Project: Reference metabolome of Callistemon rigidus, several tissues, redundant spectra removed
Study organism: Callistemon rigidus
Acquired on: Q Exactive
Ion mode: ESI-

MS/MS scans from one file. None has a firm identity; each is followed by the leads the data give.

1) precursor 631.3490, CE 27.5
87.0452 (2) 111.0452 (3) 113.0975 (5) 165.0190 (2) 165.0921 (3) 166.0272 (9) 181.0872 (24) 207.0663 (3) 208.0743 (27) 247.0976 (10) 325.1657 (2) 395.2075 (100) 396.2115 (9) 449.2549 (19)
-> Tentative composition C35H51O10-. Estimated probability 0.51.
Fragment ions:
- 449.2549 = C25H37O7- (loss of C10H14O3)
- 395.2075 = C21H31O7-
- 247.0976 = C14H15O4-
- 208.0743 = C11H12O4-•
- 181.0872 = C10H13O3-
- 113.0975 = C7H13O-

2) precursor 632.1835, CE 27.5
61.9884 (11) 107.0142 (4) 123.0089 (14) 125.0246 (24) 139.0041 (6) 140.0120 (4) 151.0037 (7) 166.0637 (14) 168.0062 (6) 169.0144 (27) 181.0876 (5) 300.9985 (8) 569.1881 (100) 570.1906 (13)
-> Tentative composition C26H34NO17-.

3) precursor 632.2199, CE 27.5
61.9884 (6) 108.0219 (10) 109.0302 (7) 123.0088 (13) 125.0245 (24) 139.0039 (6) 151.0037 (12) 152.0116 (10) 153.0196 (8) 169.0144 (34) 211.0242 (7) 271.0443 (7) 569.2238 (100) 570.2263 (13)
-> By mass alone: 125.0245 C6H5O3-, 109.0302 C6H5O2-. No formula scored well. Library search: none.

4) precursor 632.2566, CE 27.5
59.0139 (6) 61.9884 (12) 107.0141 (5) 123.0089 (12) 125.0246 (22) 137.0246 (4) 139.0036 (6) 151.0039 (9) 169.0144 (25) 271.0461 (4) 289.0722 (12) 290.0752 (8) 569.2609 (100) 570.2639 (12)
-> By mass alone: 125.0246 C6H5O3-, 59.0139 C2H3O2-. No formula scored well. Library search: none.

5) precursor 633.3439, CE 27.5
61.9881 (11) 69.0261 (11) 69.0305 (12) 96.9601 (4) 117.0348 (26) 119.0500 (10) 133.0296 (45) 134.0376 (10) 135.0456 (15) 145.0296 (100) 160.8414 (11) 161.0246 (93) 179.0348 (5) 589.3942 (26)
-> Tentative composition C38H49O8-. Estimated probability 0.75.
Fragment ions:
- 179.0348 = C9H7O4-
- 161.0246 = C9H5O3-
- 145.0296 = C9H5O2-
- 135.0456 = C8H7O2-
- 133.0296 = C8H5O2-
- 119.0500 = C8H7O-
- 117.0348 = C8H5O-

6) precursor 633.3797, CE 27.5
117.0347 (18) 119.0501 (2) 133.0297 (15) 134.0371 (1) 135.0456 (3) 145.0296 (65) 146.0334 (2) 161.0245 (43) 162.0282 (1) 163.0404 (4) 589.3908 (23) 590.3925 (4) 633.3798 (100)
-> Ion C39H53O7-, likely [M-H]- of C39H54O7; structure open. Estimated probability 0.90.
Ranked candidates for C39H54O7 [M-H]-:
- 3-O-trans-p-coumaroyltormentic acid, CC1CCC2(C(=O)O)CCC3(C)C(=CCC4C5(C)CC(O)C(OC(=O)C=Cc6ccc(O)cc6)C(C)(C)C5CCC43C)C2C1(C)O, p=17%
- 3-O-Coumaroylarjunolic acid, CC1(C)CCC2(C(=O)O)CCC3(C)C(=CCC4C5(C)CC(O)C(OC(=O)C=Cc6ccc(O)cc6)C(C)(CO)C5CCC43C)C2C1, p=4%
- CC12C=C3CC(=O)C4C(C)(COC(=O)C=Cc5ccc(O)cc5)C(O)CCC4(C)C3CCC1C1(C)CCC(O)C(C)(CO)C1CC2, p=3%
- other, p=76%
Fragment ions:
- 633.3798 = C39H53O7- precursor
- 589.3908 = C38H53O5- (loss of CO2)
- 163.0404 = C9H7O3-
- 161.0245 = C9H5O3-
- 145.0296 = C9H5O2-
- 133.0297 = C8H5O2-
- 117.0347 = C8H5O-

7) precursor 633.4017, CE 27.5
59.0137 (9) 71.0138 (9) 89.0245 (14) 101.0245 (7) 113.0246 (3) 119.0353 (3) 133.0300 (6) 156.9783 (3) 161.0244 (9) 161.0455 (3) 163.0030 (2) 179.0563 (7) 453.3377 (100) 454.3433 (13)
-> Mass differences fit C6H12O6 to 453.3377. By mass alone: 101.0245 C4H5O3-, 89.0245 C3H5O3-, 71.0138 C3H3O2-, 59.0137 C2H3O2-. No formula scored well. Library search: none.

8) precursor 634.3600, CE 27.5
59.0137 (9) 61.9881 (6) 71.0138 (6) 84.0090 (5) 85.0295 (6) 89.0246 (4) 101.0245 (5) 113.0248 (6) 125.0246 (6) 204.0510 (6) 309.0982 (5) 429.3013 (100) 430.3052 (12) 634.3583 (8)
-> Tentative composition C34H52NO10-. Estimated probability 0.58.
Fragment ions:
- 634.3583 = C34H52NO10- precursor
- 429.3013 = C27H41O4-
- 309.0982 = C15H17O7-
- 204.0510 = C7H10NO6-
- 125.0246 = C6H5O3-
- 113.0248 = C5H5O3-
- 101.0245 = C4H5O3-
- 89.0246 = C3H5O3-
- 85.0295 = C4H5O2-
- 84.0090 = C3H2NO2-
- 71.0138 = C3H3O2-
- 59.0137 = C2H3O2-

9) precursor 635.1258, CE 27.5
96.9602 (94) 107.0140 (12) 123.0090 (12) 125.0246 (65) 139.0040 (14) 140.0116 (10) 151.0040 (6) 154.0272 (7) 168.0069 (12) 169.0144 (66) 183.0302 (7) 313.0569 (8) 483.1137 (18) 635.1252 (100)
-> Ion C28H27O17-, likely [M-H]- of C28H28O17; structure open. Likely class: Organooxygen compounds. Estimated probability 0.97.
Fragment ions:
- 635.1252 = C28H27O17- precursor
- 483.1137 = C21H23O13- (loss of C7H4O4)
- 313.0569 = C13H13O9-
- 183.0302 = C8H7O5-
- 169.0144 = C7H5O5-
- 168.0069 = C7H4O5-•
- 140.0116 = C6H4O4-•
- 125.0246 = C6H5O3-

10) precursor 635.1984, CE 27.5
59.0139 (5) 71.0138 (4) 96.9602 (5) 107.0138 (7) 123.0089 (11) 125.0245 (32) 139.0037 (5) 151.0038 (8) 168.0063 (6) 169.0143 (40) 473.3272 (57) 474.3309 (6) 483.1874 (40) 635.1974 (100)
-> Ion C30H35O15-, likely [M-H]- of C30H36O15; structure open. Estimated probability 0.91.
Ranked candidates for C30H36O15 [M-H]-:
- CC(C)(O)C1CC=C(COC2OC(COC(=O)c3cc(O)c(O)c(O)c3)C(OC(=O)c3cc(O)c(O)c(O)c3)C(O)C2O)CC1, p=10%
- other, p=90%
Fragment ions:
- 635.1974 = C30H35O15- precursor
- 483.1874 = C23H31O11- (loss of C7H4O4)
- 169.0143 = C7H5O5-
- 125.0245 = C6H5O3-
- 71.0138 = C3H3O2-
- 59.0139 = C2H3O2-

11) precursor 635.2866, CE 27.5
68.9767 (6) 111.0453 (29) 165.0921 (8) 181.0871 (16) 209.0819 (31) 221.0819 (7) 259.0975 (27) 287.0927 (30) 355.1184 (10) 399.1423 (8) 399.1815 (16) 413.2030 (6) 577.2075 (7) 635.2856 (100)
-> Tentative composition C36H43O10-. Estimated probability 0.60.
Fragment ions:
- 635.2856 = C36H43O10- precursor
- 577.2075 = C32H33O10- (loss of C4H10)
- 399.1815 = C23H27O6-
- 355.1184 = C20H19O6-
- 287.0927 = C16H15O5-
- 259.0975 = C15H15O4-
- 221.0819 = C12H13O4-
- 209.0819 = C11H13O4-
- 181.0871 = C10H13O3-
- 165.0921 = C10H13O2-
- 111.0453 = C6H7O2-

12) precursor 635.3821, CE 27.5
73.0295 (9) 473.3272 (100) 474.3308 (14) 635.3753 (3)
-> Tentative composition C35H55O10-. Estimated probability 0.85.
Fragment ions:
- 635.3753 = C35H55O10- precursor
- 473.3272 = C29H45O5- (loss of C6H10O5)
- 73.0295 = C3H5O2-

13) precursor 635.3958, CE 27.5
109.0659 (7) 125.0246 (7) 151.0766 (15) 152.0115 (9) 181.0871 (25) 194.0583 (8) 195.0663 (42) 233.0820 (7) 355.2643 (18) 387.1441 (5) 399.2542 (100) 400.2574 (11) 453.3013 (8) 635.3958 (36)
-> Tentative formulas, best first: C39H55O7-, score 0.84. If right, neutral C39H56O7, [M-H]-. If C39H55O7-: fragments: 453.3013 C29H41O4-, 399.2542 C25H35O4-, 387.1441 C21H23O7-, 355.2643 C24H35O2-, 233.0820 C13H13O4-, 195.0663 C10H11O4-, 181.0871 C10H13O3-, 151.0766 C9H11O2-, 125.0246 C6H5O3-, 109.0659 C7H9O-. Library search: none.

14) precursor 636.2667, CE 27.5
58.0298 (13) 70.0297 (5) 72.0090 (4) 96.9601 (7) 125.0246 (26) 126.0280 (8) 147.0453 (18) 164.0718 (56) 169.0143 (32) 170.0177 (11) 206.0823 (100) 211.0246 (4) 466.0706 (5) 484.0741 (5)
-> By mass alone: 125.0246 C6H5O3-, 58.0298 C2H4NO-. No formula scored well. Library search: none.

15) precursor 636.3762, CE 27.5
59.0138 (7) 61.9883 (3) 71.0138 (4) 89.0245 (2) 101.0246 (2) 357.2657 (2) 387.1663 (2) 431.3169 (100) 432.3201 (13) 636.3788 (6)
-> By mass alone: 59.0138 C2H3O2-. No formula scored well. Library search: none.
